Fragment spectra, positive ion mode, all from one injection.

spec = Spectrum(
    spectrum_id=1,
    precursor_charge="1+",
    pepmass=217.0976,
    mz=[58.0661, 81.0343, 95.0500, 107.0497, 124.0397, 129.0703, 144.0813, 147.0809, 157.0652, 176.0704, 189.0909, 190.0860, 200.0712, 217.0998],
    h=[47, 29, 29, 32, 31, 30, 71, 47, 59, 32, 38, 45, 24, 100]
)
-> Losses from the precursor: NH3 to 200.0712. Fragments with one fitting formula: 157.0652 C11H9O+, 147.0809 C10H11O+, 144.0813 C10H10N+, 129.0703 C10H9+, 124.0397 C6H6NO2+, 107.0497 C7H7O+, 95.0500 C6H7O+, 81.0343 C5H5O+. Formula: undetermined. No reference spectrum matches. It comes off at 4.8 min.

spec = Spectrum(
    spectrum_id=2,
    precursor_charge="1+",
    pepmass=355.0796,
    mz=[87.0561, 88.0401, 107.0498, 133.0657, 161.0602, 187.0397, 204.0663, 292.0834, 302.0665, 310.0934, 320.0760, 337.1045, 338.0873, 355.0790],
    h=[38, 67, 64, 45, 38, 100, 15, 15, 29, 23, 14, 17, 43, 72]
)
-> Fragments with one fitting formula: 107.0498 C7H7O+, 88.0401 C3H6NO2+, 87.0561 C3H7N2O+. Formula: undetermined. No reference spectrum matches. It comes off at 4.8 min.

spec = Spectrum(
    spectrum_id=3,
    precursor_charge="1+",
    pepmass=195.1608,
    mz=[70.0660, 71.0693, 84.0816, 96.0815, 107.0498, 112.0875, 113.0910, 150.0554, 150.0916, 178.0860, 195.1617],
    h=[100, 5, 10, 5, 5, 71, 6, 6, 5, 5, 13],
    label=["C4H8N+", "", "C5H10N+", "C6H10N+ (loss of C4H9N3)", "", "C5H10N3+ (loss of C5H9N)", "", "", "", "", "C10H19N4+ (precursor)"]
)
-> Tentative composition C10H19N4+. It comes off at 4.8 min.

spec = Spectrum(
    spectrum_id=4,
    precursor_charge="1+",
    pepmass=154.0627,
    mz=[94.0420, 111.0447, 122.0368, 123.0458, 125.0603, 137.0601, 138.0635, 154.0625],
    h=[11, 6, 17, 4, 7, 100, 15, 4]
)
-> Losses from the precursor: CH4O to 122.0368, C2H4O2 to 94.0420. Fragments with one fitting formula: 125.0603 C7H9O2+, 111.0447 C6H7O2+. Formula: undetermined. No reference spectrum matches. It comes off at 4.8 min.

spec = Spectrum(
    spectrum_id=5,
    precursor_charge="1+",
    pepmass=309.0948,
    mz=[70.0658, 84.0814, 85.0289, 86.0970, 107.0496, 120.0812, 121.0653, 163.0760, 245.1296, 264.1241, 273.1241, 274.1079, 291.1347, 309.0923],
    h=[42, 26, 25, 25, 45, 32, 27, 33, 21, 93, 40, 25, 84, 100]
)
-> Fragments with one fitting formula: 121.0653 C8H9O+, 120.0812 C8H10N+, 107.0496 C7H7O+, 86.0970 C5H12N+, 85.0289 C4H5O2+, 84.0814 C5H10N+, 70.0658 C4H8N+. Commonly read as 120.0812 (phenylalanine immonium), 86.0970 (leucine or isoleucine immonium), 84.0814 (lysine or pipecolate immonium), though other structures fit. Formula: undetermined. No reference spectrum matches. It comes off at 4.8 min.

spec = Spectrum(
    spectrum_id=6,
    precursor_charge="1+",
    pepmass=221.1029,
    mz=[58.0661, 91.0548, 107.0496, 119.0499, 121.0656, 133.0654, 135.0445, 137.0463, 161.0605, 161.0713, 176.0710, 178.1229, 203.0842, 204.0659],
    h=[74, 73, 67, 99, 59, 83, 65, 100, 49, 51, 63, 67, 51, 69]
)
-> Fragments with one fitting formula: 137.0463 C5H5N4O+. Formula: undetermined. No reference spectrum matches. It comes off at 4.8 min.

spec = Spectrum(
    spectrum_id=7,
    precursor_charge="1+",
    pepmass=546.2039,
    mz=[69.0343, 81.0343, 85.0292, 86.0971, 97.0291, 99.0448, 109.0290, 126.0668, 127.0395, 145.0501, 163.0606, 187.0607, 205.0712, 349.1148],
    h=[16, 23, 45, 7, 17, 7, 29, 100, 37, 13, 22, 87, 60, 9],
    label=["C4H5O+", "C5H5O+", "C4H5O2+", "", "C5H5O2+", "C5H7O2+", "C6H5O2+", "", "C6H7O3+", "C6H9O4+", "C6H11O5+", "C8H11O5+", "C8H13O6+", "C14H21O10+"]
)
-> Ion C20H36NO16+, likely [M+NH4]+ of C20H32O16; structure open. It comes off at 4.8 min.

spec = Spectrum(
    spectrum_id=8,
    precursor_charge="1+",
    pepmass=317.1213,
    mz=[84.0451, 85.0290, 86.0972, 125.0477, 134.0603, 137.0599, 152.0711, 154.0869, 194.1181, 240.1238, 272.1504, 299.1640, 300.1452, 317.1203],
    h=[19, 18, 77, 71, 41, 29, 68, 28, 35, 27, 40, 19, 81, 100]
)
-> Fragments with one fitting formula: 154.0869 C8H12NO2+, 152.0711 C8H10NO2+, 134.0603 C8H8NO+, 86.0972 C5H12N+, 85.0290 C4H5O2+, 84.0451 C4H6NO+. Commonly read as 86.0972 (leucine or isoleucine immonium), 84.0451 (glutamate or glutamine fragment), though other structures fit. Formula: undetermined. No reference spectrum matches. It comes off at 4.8 min.

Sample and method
Species: Cyrtopodium glutiniferum
MS platform: Q Exactive Plus
Study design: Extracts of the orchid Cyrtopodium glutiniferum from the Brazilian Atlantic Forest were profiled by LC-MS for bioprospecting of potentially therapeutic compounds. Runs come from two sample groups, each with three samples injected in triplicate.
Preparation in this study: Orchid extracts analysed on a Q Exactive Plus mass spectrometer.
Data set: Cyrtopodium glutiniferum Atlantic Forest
